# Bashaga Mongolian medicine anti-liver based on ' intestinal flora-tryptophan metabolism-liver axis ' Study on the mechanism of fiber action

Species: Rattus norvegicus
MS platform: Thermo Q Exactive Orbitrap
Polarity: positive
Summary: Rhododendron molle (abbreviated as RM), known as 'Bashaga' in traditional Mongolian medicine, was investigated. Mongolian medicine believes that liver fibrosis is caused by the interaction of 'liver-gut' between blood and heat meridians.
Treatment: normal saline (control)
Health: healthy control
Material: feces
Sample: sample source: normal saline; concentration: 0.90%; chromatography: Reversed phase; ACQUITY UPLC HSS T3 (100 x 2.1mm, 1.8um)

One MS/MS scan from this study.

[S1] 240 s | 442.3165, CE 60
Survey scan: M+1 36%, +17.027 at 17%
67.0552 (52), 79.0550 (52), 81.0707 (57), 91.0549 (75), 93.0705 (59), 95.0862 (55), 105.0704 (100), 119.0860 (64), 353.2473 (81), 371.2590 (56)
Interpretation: Ion C24H44NO6+, likely [M+NH4]+ of C24H40O6; structure open. Confidence 0.77.
Fragment ions: m/z 67.0552 C5H7+; m/z 79.0550 C6H7+; m/z 81.0707 C6H9+; m/z 91.0549 C7H7+; m/z 93.0705 C7H9+; m/z 95.0862 C7H11+; m/z 105.0704 C8H9+; m/z 119.0860 C9H11+; m/z 371.2590 C24H35O3+ (H9NO3 lost)
Structure candidates for C24H40O6 [M+NH4]+, most likely first: 2b-Hydroxycholate, CC(CCC(=O)O)C1CCC2C3C(O)CC4CC(O)C(O)CC4(C)C3CC(O)C12C, p=0.06; CC(CCC(=O)O)C1CCC2C3C(O)C(O)C4CC(O)CCC4(C)C3CC(O)C12C, p=0.05; 1beta-Hydroxycholic acid, CC(CCC(=O)O)C1CCC2C3C(O)CC4CC(O)CC(O)C4(C)C3CC(O)C12C, p=0.03; none of these, p=0.86
